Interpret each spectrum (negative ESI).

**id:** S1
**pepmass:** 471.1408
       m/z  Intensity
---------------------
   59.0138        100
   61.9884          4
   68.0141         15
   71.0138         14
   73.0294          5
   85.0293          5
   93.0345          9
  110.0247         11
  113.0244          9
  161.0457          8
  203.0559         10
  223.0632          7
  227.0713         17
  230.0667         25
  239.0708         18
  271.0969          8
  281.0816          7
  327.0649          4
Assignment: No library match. Candidate ion formulas, none certain: C23H23N2O9- (97% of fragment height). The first would be C23H24N2O9 as [M-H]-. Assuming C23H23N2O9-: peaks explained: 281.0816 C17H13O4-, 271.0969 C16H15O4-, 239.0708 C15H11O3-, 230.0667 C9H12NO6-, 227.0713 C14H11O3-, 203.0559 C8H11O6-, 161.0457 C6H9O5-, 113.0244 C5H5O3-, 110.0247 C5H4NO2-, 93.0345 C6H5O-, 85.0293 C4H5O2-, 73.0294 C3H5O2-, 71.0138 C3H3O2-, 68.0141 C3H2NO-, 59.0138 C2H3O2-. Collision energy 27.5.

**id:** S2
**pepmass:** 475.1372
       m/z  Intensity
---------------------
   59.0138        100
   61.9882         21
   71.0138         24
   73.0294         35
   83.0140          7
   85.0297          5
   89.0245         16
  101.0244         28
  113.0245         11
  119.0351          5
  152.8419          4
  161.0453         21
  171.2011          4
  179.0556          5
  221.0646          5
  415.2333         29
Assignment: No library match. Formula: undetermined. Low-mass fragments fit 113.0245 C5H5O3-, 101.0244 C4H5O3-, 89.0245 C3H5O3-, 85.0297 C4H5O2-, 83.0140 C4H3O2-, 73.0294 C3H5O2-, 71.0138 C3H3O2-, 59.0138 C2H3O2-. Often a marker: 89.0245 (lactate); isomers are possible. Collision energy 27.5.

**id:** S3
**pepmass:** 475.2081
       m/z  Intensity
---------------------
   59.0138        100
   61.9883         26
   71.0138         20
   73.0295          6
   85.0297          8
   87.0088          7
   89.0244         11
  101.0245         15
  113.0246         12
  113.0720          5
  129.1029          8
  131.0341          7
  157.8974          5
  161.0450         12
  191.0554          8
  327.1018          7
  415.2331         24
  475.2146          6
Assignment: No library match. Formula: undetermined. Low-mass fragments fit 113.0720 C5H9N2O-, 113.0246 C5H5O3-, 101.0245 C4H5O3-, 89.0244 C3H5O3-, 87.0088 C3H3O3-, 85.0297 C4H5O2-, 73.0295 C3H5O2-, 71.0138 C3H3O2-, 59.0138 C2H3O2-. Collision energy 27.5.

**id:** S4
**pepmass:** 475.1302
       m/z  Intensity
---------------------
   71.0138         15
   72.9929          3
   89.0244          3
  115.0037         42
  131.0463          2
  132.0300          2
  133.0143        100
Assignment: Tentative composition C16H27O16-. (p = 0.51). Collision energy 27.5.
Fragment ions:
71.0138: C3H3O2-
115.0037: C4H3O4-
133.0143: C4H5O5-

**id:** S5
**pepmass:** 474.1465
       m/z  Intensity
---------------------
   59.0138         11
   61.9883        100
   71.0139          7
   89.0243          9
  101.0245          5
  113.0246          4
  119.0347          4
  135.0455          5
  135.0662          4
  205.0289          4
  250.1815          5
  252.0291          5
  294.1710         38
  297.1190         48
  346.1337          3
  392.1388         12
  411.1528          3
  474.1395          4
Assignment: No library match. Formula: undetermined. Low-mass fragments fit 101.0245 C4H5O3-, 89.0243 C3H5O3-, 71.0139 C3H3O2-, 59.0138 C2H3O2-. Collision energy 27.5.

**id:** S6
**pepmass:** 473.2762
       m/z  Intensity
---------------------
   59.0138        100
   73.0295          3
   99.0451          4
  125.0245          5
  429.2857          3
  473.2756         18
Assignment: Tentative composition C24H41O9-. (p = 0.52). Collision energy 27.5.
Fragment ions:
59.0138: C2H3O2-
99.0451: C5H7O2-
125.0245: C6H5O3-
473.2756: C24H41O9- precursor

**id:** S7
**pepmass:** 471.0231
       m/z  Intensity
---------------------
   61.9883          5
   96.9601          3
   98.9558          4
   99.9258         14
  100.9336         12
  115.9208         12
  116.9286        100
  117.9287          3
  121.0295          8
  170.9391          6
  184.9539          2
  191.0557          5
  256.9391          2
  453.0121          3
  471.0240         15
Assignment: Likely inorganic or metal-containing ion. (p = 0.80). Collision energy 27.5.

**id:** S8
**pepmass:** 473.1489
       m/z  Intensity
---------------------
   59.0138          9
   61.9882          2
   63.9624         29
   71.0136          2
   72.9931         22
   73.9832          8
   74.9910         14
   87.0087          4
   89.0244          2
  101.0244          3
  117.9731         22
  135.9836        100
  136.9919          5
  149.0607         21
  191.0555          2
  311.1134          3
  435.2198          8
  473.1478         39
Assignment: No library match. Candidate ion formulas, none certain: C21H29O10S- (88% of fragment height). The first would be C21H30O10S as [M-H]-. Assuming C21H29O10S-: main product ions: 149.0607 C9H9O2-, 136.9919 C3H5O4S-, 74.9910 C2H3OS-, 72.9931 C2HO3-, 59.0138 C2H3O2-. Collision energy 27.5.

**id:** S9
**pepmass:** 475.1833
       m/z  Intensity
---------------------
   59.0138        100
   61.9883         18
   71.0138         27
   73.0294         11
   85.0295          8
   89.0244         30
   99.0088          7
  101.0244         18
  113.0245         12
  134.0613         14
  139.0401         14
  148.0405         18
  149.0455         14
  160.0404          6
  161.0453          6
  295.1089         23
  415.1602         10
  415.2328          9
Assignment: Tentative composition C21H31O12-. (p = 0.82). Collision energy 27.5.
Fragment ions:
59.0138: C2H3O2-
71.0138: C3H3O2-
73.0294: C3H5O2-
85.0295: C4H5O2-
89.0244: C3H5O3-
99.0088: C4H3O3-
101.0244: C4H5O3-
113.0245: C5H5O3-
139.0401: C7H7O3-
149.0455: C5H9O5-
161.0453: C6H9O5-
415.1602: C19H27O10- (C2H4O2 lost)

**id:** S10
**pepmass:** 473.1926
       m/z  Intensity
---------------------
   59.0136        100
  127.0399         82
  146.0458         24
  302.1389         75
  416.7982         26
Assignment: Tentative composition C24H29N2O8-. (p = 0.61). Collision energy 27.5.
Fragment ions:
59.0136: C2H3O2-
127.0399: C6H7O3-
146.0458: C5H8NO4-
302.1389: C17H20NO4-
Structure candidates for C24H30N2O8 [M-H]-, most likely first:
COC(=O)C1=CCC23CCC(C(C)(C=CC=C(C)C(=O)NC(N)=O)OC2=O)C3(OC(C)=O)CC1: 35%
CC(=O)NC1CC(=O)OC1C(O)C(=O)NC(CC(C)C)C1Cc2cccc(C(C)=O)c2C(=O)O1 (in silico): 3%
none of these: 62%

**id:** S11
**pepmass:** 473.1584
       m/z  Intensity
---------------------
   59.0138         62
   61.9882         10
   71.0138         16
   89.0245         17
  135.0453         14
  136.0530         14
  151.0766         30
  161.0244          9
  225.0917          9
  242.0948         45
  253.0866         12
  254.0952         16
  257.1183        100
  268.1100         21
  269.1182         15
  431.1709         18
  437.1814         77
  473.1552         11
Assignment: Tentative composition C22H30ClO9-. (p = 0.82). Collision energy 27.5.
Fragment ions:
59.0138: C2H3O2-
71.0138: C3H3O2-
89.0245: C3H5O3-
135.0453: C8H7O2-
136.0530: C8H8O2-•
151.0766: C9H11O2-
161.0244: C9H5O3-
225.0917: C15H13O2-
242.0948: C15H14O3-•
253.0866: C16H13O3-
254.0952: C16H14O3-•
257.1183: C16H17O3-
437.1814: C22H29O9- (HCl lost)
473.1552: C22H30ClO9- precursor

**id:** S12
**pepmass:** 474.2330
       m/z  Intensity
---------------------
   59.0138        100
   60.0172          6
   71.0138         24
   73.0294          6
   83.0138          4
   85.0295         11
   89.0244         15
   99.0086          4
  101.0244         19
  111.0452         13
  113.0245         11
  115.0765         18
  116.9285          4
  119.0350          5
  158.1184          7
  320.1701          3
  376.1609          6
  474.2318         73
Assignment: Ion C22H36NO10-, likely [M-H]- of C22H37NO10; structure open. (p = 0.75). Collision energy 27.5.
Fragment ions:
59.0138: C2H3O2-
71.0138: C3H3O2-
73.0294: C3H5O2-
85.0295: C4H5O2-
89.0244: C3H5O3-
99.0086: C4H3O3-
101.0244: C4H5O3-
111.0452: C6H7O2-
113.0245: C5H5O3-
115.0765: C6H11O2-
119.0350: C4H7O4-
158.1184: C8H16NO2-
376.1609: C16H26NO9- (C6H10O lost)
474.2318: C22H36NO10- precursor

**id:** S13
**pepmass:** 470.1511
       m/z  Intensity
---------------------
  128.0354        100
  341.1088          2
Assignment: Ion C17H28NO14-, likely [M-H]- of C17H29NO14; structure open. (p = 0.81). Collision energy 27.5.
Fragment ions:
128.0354: C5H6NO3-
Structure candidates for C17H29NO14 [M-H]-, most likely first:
NC(CCC(=O)OCC1OC(OC2(CO)OC(CO)C(O)C2O)C(O)C(O)C1O)C(=O)O: 16%
NC(CCC(=O)OCC1(OC2OC(CO)C(O)C(O)C2O)OC(CO)C(O)C1O)C(=O)O: 12%
NC(CCC(=O)OC1C(O)C(CO)OC1(CO)OC1OC(CO)C(O)C(O)C1O)C(=O)O: 9%
NC(CCC(=O)OC1C(OC2(CO)OC(CO)C(O)C2O)OC(CO)C(O)C1O)C(=O)O (in silico): 5%
none of these: 58%

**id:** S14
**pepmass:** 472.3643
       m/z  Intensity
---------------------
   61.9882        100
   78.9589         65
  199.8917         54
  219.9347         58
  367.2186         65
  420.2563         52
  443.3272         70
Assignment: Tentative composition C26H50NO6-. Much of the strong signal is not assigned to this ion. Collision energy 27.5.

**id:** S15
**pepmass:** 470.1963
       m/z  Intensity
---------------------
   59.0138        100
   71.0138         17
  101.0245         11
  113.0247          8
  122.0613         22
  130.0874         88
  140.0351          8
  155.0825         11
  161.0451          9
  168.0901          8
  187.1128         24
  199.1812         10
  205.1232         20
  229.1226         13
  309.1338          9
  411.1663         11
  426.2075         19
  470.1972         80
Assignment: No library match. Candidate ion formulas, none certain: C21H32N3O7S- (96% of fragment height). Mass differences fit CO2 to 426.2075. Low-mass fragments fit 155.0825 C7H11N2O2-, 140.0351 C6H6NO3-, 130.0874 C6H12NO2-, 122.0613 C7H8NO-, 113.0247 C5H5O3-, 101.0245 C4H5O3-, 71.0138 C3H3O2-, 59.0138 C2H3O2-. Collision energy 27.5.

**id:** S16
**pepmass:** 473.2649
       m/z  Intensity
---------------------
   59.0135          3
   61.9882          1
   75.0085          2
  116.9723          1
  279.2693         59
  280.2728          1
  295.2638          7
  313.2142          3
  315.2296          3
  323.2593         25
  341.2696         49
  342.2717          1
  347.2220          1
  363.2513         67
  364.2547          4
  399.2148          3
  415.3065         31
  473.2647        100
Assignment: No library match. Candidate ion formulas, none certain: C26H37N2O6- (71% of fragment height). Collision energy 27.5.

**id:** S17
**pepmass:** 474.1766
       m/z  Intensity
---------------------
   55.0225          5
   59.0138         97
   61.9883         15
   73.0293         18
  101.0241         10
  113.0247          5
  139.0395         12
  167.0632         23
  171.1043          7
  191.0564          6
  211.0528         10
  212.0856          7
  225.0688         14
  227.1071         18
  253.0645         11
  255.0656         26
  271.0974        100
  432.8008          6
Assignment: Tentative composition C24H28NO9-. (p = 0.64). Collision energy 27.5.
Fragment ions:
59.0138: C2H3O2-
73.0293: C3H5O2-
101.0241: C4H5O3-
113.0247: C5H5O3-
139.0395: C7H7O3-
191.0564: C7H11O6-
227.1071: C15H15O2-
255.0656: C15H11O4-
271.0974: C16H15O4-

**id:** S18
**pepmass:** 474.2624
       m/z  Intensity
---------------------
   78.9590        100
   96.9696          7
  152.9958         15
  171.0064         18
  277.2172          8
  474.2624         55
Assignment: [M-H]- of C23H42NO7P; a weak lead is GP-NAE 18:3, CCC=CCC=CCC=CCCCCCCCC(=O)NCCOP(=O)(O)OCC(O)CO or something close to it. Likely class: Glycerophospholipids. (p = 0.58). Collision energy 27.5.
Fragment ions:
78.9590: O3P-
96.9696: H2O4P-
152.9958: C3H6O5P-
171.0064: C3H8O6P-
277.2172: C18H29O2-
474.2624: C23H41NO7P- precursor
Structure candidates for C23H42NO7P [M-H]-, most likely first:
GP-NAE 18:3, CCC=CCC=CCC=CCCCCCCCC(=O)NCCOP(=O)(O)OCC(O)CO: 58%
CCC=CCC=CCC=CCCCCCCCC(=O)C(CN)OP(=O)(O)OCC(O)CO: 6%
none of these: 36%

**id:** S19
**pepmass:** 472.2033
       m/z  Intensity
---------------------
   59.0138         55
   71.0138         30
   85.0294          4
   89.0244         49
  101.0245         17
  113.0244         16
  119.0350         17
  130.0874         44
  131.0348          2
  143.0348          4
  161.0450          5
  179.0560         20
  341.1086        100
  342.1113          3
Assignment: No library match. Formula: undetermined. Low-mass fragments fit 130.0874 C6H12NO2-, 119.0350 C4H7O4-, 113.0244 C5H5O3-, 101.0245 C4H5O3-, 89.0244 C3H5O3-, 71.0138 C3H3O2-, 59.0138 C2H3O2-. Often a marker: 113.0244 (hexuronic acid or hexose fragment), 89.0244 (lactate); isomers are possible. Collision energy 27.5.

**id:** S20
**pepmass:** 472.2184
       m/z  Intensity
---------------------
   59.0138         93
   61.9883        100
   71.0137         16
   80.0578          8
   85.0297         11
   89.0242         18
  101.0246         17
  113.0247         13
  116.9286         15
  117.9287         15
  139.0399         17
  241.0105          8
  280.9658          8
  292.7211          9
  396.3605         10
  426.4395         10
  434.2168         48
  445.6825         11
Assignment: Tentative composition C22H34NO10-. (p = 0.82). Collision energy 27.5.
Fragment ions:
59.0138: C2H3O2-
71.0137: C3H3O2-
85.0297: C4H5O2-
89.0242: C3H5O3-
101.0246: C4H5O3-
113.0247: C5H5O3-
139.0399: C7H7O3-

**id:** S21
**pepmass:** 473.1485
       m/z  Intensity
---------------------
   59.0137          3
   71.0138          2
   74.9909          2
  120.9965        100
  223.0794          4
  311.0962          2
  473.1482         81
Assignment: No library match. Candidate ion formulas, none certain: C21H29O10S- (91% of fragment height). The first would be C21H30O10S as [M-H]-. Collision energy 27.5.

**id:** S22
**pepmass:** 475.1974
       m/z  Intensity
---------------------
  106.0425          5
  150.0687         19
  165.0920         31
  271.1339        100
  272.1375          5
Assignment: Tentative composition C25H31O9-. (p = 0.86). Collision energy 27.5.
Fragment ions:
150.0687: C9H10O2-•
165.0920: C10H13O2-
271.1339: C17H19O3-

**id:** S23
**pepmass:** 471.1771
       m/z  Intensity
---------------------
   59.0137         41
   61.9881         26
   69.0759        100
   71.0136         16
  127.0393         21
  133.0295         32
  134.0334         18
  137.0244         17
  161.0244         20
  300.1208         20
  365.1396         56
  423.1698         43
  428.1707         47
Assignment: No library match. Formula: undetermined. Mass differences fit HNCO to 428.1707. Low-mass fragments fit 71.0136 C3H3O2-, 59.0137 C2H3O2-. Collision energy 27.5.

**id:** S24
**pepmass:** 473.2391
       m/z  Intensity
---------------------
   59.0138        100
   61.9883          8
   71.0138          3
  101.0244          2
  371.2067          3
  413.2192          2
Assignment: Ion C23H37O10-, likely [M-H]- of C23H38O10; structure open. Likely class: Prenol lipids. (p = 0.84). Collision energy 27.5.
Fragment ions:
59.0138: C2H3O2-

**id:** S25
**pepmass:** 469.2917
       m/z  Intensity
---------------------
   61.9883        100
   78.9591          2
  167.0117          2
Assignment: Tentative composition C24H41N2O7-. (p = 0.60). Collision energy 27.5.

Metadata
Source given for the study: Stemona japonica
MS platform: Q Exactive
Title: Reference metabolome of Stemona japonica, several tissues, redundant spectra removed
